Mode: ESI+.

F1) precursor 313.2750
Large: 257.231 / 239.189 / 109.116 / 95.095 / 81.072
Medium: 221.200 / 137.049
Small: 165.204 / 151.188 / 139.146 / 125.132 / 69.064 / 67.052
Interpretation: Best ion formula, uncertain: C19H37O3+. This scan alone may not settle the call. Much of the strong signal is not assigned to this ion. RT 1517 s.

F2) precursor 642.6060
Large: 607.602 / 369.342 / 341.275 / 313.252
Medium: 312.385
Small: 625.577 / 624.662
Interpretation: Best ion formula, uncertain: C39H80NO5+. Much of the strong signal is not assigned to this ion. RT 1515 s.

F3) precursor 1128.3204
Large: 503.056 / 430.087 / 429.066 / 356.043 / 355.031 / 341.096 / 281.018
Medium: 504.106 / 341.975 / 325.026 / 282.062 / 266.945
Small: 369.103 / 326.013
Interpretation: Reads as siloxane background ion. This scan alone may not settle the call. Confidence 0.93. RT 1540 s.

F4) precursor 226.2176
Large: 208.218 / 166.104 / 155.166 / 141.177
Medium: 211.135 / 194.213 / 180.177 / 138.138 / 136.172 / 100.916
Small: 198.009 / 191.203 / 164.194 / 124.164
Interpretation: Best ion formula, uncertain: C14H28NO+. This scan alone may not settle the call. Much of the strong signal is not assigned to this ion. RT 1549 s.

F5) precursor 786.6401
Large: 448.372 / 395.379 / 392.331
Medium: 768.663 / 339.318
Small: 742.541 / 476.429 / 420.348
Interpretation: Best ion formula, uncertain: C45H89NO7P+. This scan alone may not settle the call. RT 1503 s.

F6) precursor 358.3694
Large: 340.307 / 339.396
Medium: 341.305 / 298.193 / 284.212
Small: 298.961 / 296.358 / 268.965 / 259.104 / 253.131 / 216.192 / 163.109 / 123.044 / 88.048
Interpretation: The ion is C22H48NO2+. This scan alone may not settle the call. RT 1521 s.

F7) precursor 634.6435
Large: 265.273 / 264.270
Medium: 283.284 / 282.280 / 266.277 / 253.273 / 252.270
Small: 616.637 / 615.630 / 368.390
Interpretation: Reads as inorganic or metal-containing ion. This scan alone may not settle the call. Confidence 0.78. RT 1527 s.

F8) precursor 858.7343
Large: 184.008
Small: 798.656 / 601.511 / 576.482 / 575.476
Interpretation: Best ion formula, uncertain: C50H101NO7P+. This scan alone may not settle the call. RT 1546 s.

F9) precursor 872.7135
Large: 184.029 [C8H9O3P+•]
Medium: 616.571 [C40H74NO3+] / 615.517 / 599.643 / 590.487 / 589.485
Small: 600.637 / 295.188
Interpretation: C50H99NO8P+; most likely C50H98NO8P as [M+H]+. No structure assigned. Class: Glycerophospholipids. This scan alone may not settle the call. Confidence 0.93. RT 1523 s.

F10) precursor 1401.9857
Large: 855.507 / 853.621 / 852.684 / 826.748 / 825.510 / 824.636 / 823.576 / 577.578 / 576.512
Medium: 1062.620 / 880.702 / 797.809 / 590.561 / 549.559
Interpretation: Best ion formula, uncertain: C77H143O17P2+. This ion alone may not settle the call. Much of the strong signal is not assigned to this ion. RT 1504 s.

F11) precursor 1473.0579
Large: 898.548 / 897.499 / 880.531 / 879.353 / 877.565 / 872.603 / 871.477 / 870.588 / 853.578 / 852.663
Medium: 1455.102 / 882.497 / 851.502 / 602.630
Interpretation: Best ion formula, uncertain: C81H152NO17P2+. Much of the strong signal is not assigned to this ion. RT 1537 s.

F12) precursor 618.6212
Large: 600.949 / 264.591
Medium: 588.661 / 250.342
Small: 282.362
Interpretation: The ion is C41H80NO2+. This scan alone may not settle the call. Much of the strong signal is not assigned to this ion. RT 1505 s.

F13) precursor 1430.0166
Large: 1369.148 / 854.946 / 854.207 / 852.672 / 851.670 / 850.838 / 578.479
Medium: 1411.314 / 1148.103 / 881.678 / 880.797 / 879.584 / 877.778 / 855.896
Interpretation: Best ion formula, uncertain: C79H147O17P2+. This ion alone may not settle the call. Much of the strong signal is not assigned to this ion. RT 1530 s.

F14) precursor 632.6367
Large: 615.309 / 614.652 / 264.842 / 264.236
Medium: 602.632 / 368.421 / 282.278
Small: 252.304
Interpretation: The ion is C42H82NO2+. This scan alone may not settle the call. Much of the strong signal is not assigned to this ion. RT 1525 s.

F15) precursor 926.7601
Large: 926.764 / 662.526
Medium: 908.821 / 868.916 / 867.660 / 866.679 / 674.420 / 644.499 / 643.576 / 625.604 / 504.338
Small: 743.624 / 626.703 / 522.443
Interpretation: Best ion formula, uncertain: C54H105NO8P+. This ion alone may not settle the call. RT 1551 s.

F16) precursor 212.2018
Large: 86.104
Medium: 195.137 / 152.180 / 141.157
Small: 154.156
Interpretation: Best ion formula, uncertain: C13H26NO+. Much of the strong signal is not assigned to this ion. RT 1552 s.

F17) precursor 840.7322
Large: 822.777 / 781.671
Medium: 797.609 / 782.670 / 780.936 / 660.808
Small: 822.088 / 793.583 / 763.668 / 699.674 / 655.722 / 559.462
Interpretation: Best ion formula, uncertain: C50H98NO8+. Much of the strong signal is not assigned to this ion. RT 1524 s.

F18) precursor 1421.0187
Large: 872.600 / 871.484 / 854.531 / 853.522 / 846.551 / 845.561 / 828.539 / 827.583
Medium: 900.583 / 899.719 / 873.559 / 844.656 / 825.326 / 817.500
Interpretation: Best ion formula, uncertain: C77H146NO17P2+. What was isolated is the M+2 isotope of that ion. RT 1505 s.

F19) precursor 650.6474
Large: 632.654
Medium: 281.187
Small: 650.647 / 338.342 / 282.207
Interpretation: Best ion formula, uncertain: C42H84NO3+. This ion alone may not settle the call. Much of the strong signal is not assigned to this ion. RT 1534 s.

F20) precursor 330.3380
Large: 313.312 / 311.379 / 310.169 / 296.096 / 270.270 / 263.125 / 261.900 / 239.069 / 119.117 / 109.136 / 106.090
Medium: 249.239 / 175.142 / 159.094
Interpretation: Best ion formula, uncertain: C20H44NO2+. Much of the strong signal is not assigned to this ion. RT 1548 s.

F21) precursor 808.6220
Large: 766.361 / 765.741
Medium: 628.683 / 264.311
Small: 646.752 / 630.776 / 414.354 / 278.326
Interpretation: Best ion formula, uncertain: C47H87NO7P+. This scan alone may not settle the call. Much of the strong signal is not assigned to this ion. RT 1499 s.

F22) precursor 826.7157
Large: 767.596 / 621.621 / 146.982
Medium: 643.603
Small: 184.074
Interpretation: Best ion formula, uncertain: C49H96NO8+. This scan alone may not settle the call. Much of the strong signal is not assigned to this ion. RT 1501 s.

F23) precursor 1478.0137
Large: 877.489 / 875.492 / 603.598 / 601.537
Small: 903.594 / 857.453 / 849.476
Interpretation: Best ion formula, uncertain: C81H148NaO17P2+. This scan alone may not settle the call. Much of the strong signal is not assigned to this ion. RT 1537 s.

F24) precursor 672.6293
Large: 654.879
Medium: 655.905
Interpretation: The ion is C42H83NNaO3+. This ion alone may not settle the call. RT 1526 s.

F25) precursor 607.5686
Large: 607.569 [C39H75O4+ (precursor)] / 95.086 [C7H11+]
Medium: 267.270 [C18H35O+] / 123.117 [C9H15+] / 111.117 [C8H15+] / 109.102 [C8H13+] / 97.102 [C7H13+]
Small: 249.259 [C18H33+] / 193.196 [C14H25+] / 165.165 [C12H21+] / 151.149 [C11H19+] / 137.133 [C10H17+] / 125.133 [C9H17+]
Interpretation: The ion is C39H75O4+. Class: Glycerolipids. Confidence 1.00. RT 1512 s.

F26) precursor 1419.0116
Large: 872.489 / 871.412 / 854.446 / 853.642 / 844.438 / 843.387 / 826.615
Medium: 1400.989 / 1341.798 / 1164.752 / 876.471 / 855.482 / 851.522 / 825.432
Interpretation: Best ion formula, uncertain: C77H146NO17P2+. Much of the strong signal is not assigned to this ion. RT 1500 s.

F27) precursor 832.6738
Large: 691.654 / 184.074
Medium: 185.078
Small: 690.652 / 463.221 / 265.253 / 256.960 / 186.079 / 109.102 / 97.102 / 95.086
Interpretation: Best ion formula, uncertain: C47H93NO8P+. What was isolated is the M+2 isotope of that ion. Confidence 0.62. RT 1518 s.

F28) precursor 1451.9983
Large: 603.537 / 575.506 / 274.971 [C3H10NaO9P2+]
Medium: 256.960 [C3H8NaO8P2+]
Small: 877.505 / 849.466 / 265.254 [C18H33O+] / 135.117 [C10H15+] / 95.086 [C7H11+]
Interpretation: C79H146NaO17P2+; most likely C79H146O17P2 as [M+Na]+. No structure assigned. Class: Glycerophospholipids. Confidence 0.79. RT 1529 s.

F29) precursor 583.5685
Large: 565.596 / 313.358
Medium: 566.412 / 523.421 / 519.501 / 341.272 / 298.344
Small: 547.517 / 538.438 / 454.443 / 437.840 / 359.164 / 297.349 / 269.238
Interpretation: The ion is C37H75O4+. This scan alone may not settle the call. Much of the strong signal is not assigned to this ion. RT 1517 s.

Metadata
Organism or sample type: Homo sapiens
Mass spectrometer: LTQ Orbitrap Velos
Run details: material: cells; strain: HEK293T; treatment: viral protein orf6 plasmid; time: 48 h
Study: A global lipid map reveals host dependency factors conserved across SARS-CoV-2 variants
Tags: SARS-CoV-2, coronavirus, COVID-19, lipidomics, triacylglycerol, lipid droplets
